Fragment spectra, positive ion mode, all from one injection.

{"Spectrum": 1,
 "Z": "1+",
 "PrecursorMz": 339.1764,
 "peaks": [[70.065, 10, "C4H8N+"], [84.081, 12, "C5H10N+"], [86.096, 10, "C5H12N+"], [95.049, 5, "C6H7O+"], [114.104, 5], [225.122, 9, "C9H15N5O2+•"], [257.753, 6], [321.177, 7], [339.176, 100, "C14H23N6O4+ (precursor)"]]}
Interpretation: [M+H]+ of C14H22N6O4; best candidate, uncertain: CNC(C(=O)OCCOCn1cnc2c(=O)[nH]c(N)nc21)C(C)C. tR 167 s.
Possible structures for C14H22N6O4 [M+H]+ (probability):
  63% CNC(C(=O)OCCOCn1cnc2c(=O)[nH]c(N)nc21)C(C)C
  37% none of these

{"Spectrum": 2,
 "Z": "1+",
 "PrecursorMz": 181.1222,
 "peaks": [[67.055, 8, "C5H7+"], [74.097, 6], [79.054, 16, "C6H7+"], [80.049, 7], [81.070, 27, "C6H9+"], [83.049, 7, "C5H7O+ (C6H10O lost)"], [85.028, 8, "C4H5O2+ (C7H12 lost)"], [93.070, 34, "C7H9+ (C4H8O2 lost)"], [95.085, 9, "C7H11+ (C4H6O2 lost)"], [102.129, 6], [107.049, 8, "C7H7O+ (C4H10O lost)"], [107.085, 13, "C8H11+ (C3H6O2 lost)"], [111.080, 7, "C7H11O+ (C4H6O lost)"], [116.972, 12], [121.101, 100, "C9H13+ (C2H4O2 lost)"], [123.043, 8, "C7H7O2+ (C4H10 lost)"], [134.096, 7], [135.079, 9, "C9H11O+ (C2H6O lost)"], [135.117, 35, "C10H15+ (CH2O2 lost)"], [136.076, 33], [140.951, 9], [145.101, 10, "C11H13+ (2 H2O lost)"], [151.155, 7], [163.111, 38, "C11H15O+ (H2O lost)"], [181.122, 26, "C11H17O2+ (precursor)"]]}
Interpretation: C11H17O2+; most likely C11H16O2 as [M+H]+. No structure assigned. tR 158 s.

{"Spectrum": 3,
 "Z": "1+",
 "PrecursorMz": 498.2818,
 "peaks": [[69.070, 5, "C5H9+"], [70.065, 9, "C4H8N+"], [71.941, 4], [83.049, 5, "C5H7O+"], [84.081, 18, "C5H10N+"], [110.071, 33, "C5H8N3+"], [120.081, 5, "C8H10N+"], [156.077, 28, "C6H10N3O2+"], [170.118, 5, "C9H16NO2+"], [236.175, 4, "C13H22N3O+"], [387.270, 6], [452.272, 9], [479.994, 5], [498.280, 100, "C24H40N3O8+ (precursor)"]]}
Interpretation: Best ion formula, uncertain: C24H40N3O8+. This scan alone may not settle the call. tR 158 s.

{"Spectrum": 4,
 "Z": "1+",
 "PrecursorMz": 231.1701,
 "peaks": [[55.055, 7, "C4H7+"], [72.081, 100, "C4H10N+"], [84.081, 6, "C5H10N+"], [86.096, 22, "C5H12N+"], [112.075, 8, "C6H10NO+"], [132.102, 5, "C6H14NO2+ (C5H9NO lost)"], [214.180, 6]]}
Interpretation: C11H23N2O3+; most likely C11H22N2O3 as [M+H]+. No structure assigned. Likely class: Carboxylic acids and derivatives. tR 159 s.
Possible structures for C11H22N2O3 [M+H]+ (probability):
  12% Valylleucine, CC(C)CC(NC(=O)C(N)C(C)C)C(=O)O
  7% ValylIsoleucine, CCC(C)C(NC(=O)C(N)C(C)C)C(=O)O
  81% none of these

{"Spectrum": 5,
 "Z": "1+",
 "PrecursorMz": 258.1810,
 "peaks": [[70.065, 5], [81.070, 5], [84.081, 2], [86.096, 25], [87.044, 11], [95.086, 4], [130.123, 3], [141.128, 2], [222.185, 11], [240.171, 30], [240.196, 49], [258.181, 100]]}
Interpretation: Neutral losses: H2O to 240.171. Low-mass fragments fit 130.123 C7H16NO+, 95.086 C7H11+, 87.044 C4H7O2+, 86.096 C5H12N+, 81.070 C6H9+, 70.065 C4H8N+. Commonly read as 86.096 (leucine or isoleucine immonium), though other structures fit. No confident formula. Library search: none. tR 162 s.

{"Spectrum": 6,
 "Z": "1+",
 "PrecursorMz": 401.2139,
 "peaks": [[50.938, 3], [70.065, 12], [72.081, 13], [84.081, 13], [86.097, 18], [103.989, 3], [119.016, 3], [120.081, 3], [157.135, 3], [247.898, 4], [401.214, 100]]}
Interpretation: Low-mass fragments fit 120.081 C8H10N+, 86.097 C5H12N+, 84.081 C5H10N+, 72.081 C4H10N+, 70.065 C4H8N+. Commonly read as 120.081 (phenylalanine immonium), 86.097 (leucine or isoleucine immonium), 84.081 (lysine or pipecolate immonium), though other structures fit. No confident formula. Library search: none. tR 167 s.

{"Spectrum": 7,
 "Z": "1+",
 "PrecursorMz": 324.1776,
 "peaks": [[51.941, 2], [55.055, 2, "C4H7+"], [84.081, 9, "C5H10N+"], [86.096, 2, "C5H12N+"], [101.059, 4, "C5H9O2+"], [107.050, 2, "C7H7O+"], [120.081, 3, "C8H10N+"], [125.154, 2], [136.002, 2], [181.096, 7], [194.154, 2, "C12H20NO+"], [224.127, 3, "C10H19NNaO3+"], [306.168, 8, "C15H25NNaO4+ (H2O lost)"], [307.159, 2], [324.177, 100, "C15H27NNaO5+ (precursor)"]]}
Interpretation: Best ion formula, uncertain: C15H27NNaO5+. This scan alone may not settle the call. tR 159 s.

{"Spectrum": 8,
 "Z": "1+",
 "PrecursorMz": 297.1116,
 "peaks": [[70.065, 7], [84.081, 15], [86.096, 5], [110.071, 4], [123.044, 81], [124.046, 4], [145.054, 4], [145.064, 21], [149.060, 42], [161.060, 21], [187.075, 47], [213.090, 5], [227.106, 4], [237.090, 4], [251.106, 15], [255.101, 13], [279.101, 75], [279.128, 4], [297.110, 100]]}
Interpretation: The ion at 149.060 would be the monomer if this is a proton-bound dimer. Neutral losses: H2O to 279.101, C2H2O to 255.101, CH2O2 to 251.106. Low-mass fragments fit 110.071 C5H8N3+, 86.096 C5H12N+, 84.081 C5H10N+, 70.065 C4H8N+. Commonly read as 84.081 (lysine or pipecolate immonium), though other structures fit. No confident formula. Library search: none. tR 161 s.

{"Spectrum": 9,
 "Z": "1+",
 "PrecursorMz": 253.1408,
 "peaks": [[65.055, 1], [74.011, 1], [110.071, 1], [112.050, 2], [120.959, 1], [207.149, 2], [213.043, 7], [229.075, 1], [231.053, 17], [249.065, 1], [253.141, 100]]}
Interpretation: Low-mass fragments fit 112.050 C4H6N3O+, 110.071 C5H8N3+. No confident formula. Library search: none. tR 161 s.

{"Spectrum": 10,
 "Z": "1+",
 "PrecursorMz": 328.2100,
 "peaks": [[55.055, 5, "C4H7+"], [70.065, 8, "C4H8N+"], [83.049, 4, "C5H7O+"], [84.081, 17, "C5H10N+"], [91.054, 4, "C7H7+"], [95.085, 4, "C7H11+"], [98.060, 5, "C5H8NO+"], [98.096, 4, "C6H12N+"], [100.075, 18, "C5H10NO+"], [101.060, 10, "C5H9O2+"], [109.076, 4], [110.060, 15, "C6H8NO+"], [110.071, 4], [127.088, 4], [149.096, 4, "C10H13O+"], [156.993, 4], [185.873, 4], [193.121, 4, "C12H17O2+"], [210.149, 9, "C12H20NO2+"], [211.132, 5, "C12H19O3+"], [243.095, 13], [284.184, 7], [292.190, 5, "C17H26NO3+ (2 H2O lost)"], [310.200, 8, "C17H28NO4+ (H2O lost)"], [311.092, 5], [328.211, 100, "C17H30NO5+ (precursor)"]]}
Interpretation: Best ion formula, uncertain: C17H30NO5+. This scan alone may not settle the call. tR 168 s.

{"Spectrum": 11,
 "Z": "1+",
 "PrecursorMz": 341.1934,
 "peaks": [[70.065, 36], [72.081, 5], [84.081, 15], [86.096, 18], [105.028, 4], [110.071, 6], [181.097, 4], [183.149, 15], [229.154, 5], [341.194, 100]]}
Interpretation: Low-mass fragments fit 110.071 C5H8N3+, 86.096 C5H12N+, 84.081 C5H10N+, 72.081 C4H10N+, 70.065 C4H8N+. Commonly read as 110.071 (histidine immonium), 86.096 (leucine or isoleucine immonium), 84.081 (lysine or pipecolate immonium), though other structures fit. No confident formula. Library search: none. tR 166 s.

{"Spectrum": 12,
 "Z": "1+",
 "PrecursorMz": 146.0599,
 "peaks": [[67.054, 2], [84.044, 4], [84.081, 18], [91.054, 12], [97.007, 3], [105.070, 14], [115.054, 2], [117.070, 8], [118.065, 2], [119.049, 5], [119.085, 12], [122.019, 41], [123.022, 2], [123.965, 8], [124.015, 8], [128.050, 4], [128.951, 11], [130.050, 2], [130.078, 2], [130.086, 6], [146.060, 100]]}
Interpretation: Ion formula C9H8NO+; adduct and structure open. tR 167 s.

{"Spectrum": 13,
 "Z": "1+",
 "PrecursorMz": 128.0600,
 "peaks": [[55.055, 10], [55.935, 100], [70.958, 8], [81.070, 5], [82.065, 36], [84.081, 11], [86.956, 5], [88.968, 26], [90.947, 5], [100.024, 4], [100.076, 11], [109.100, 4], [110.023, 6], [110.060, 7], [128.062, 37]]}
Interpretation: Low-mass fragments fit 55.055 C4H7+. No confident formula. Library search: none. tR 165 s.

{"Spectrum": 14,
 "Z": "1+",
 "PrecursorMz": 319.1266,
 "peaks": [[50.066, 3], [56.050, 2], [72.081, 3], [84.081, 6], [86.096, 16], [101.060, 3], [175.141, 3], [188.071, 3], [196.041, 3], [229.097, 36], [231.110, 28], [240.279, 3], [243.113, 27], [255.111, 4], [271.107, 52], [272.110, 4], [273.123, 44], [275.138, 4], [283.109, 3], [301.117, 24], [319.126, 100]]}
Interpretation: Neutral losses: H2O to 301.117, CH2O2 to 273.123. Tentative formulas, best first: C16H19N2O5+ (score 0.74, explains 86%). The first would be C16H18N2O5 as [M+H]+. Assuming C16H19N2O5+: main product ions: 301.117 C16H17N2O4+, 283.109 C16H15N2O3+, 275.138 C15H19N2O3+, 273.123 C15H17N2O3+, 271.107 C15H15N2O3+, 255.111 C15H15N2O2+, 243.113 C14H15N2O2+, 229.097 C13H13N2O2+, 188.071 C11H10NO2+, 101.060 C5H9O2+, 86.096 C5H12N+, 84.081 C5H10N+, 72.081 C4H10N+, 56.050 C3H6N+. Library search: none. tR 165 s.

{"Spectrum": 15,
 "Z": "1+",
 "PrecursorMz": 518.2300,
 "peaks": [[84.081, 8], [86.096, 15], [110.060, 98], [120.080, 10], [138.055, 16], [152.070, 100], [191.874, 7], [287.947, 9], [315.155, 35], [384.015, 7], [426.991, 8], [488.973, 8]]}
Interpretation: Low-mass fragments fit 152.070 C8H10NO2+, 138.055 C7H8NO2+, 120.080 C8H10N+, 86.096 C5H12N+, 84.081 C5H10N+. Commonly read as 86.096 (leucine or isoleucine immonium), though other structures fit. Tentative formulas, best first: C27H37NO7P+ (score 0.33, explains 74%). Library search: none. tR 168 s.

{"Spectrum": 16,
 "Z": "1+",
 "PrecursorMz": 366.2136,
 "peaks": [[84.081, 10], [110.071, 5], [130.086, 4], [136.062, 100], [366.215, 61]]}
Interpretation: Low-mass fragments fit 136.062 C5H6N5+, 84.081 C5H10N+. Commonly read as 136.062 (protonated adenine), though other structures fit. Tentative formulas, best first: C17H28N5O4+ (score 0.12, explains 100%). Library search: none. tR 164 s.

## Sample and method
Organism or sample type: Mus musculus
MS platform: Q Exactive
Extract: methanol-water (1:1)
Treatment: MV
Material: stool
Strain: C57BL/6N
Sleep: ad libitum
Time: necropsy
Method: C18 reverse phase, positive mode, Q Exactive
Latitude and longitude as deposited: 42.06 N, 87.67 W
Study: ONR Primary - Stool
Tags: sleep, GNPS, ONR, Stool, Metabolomics
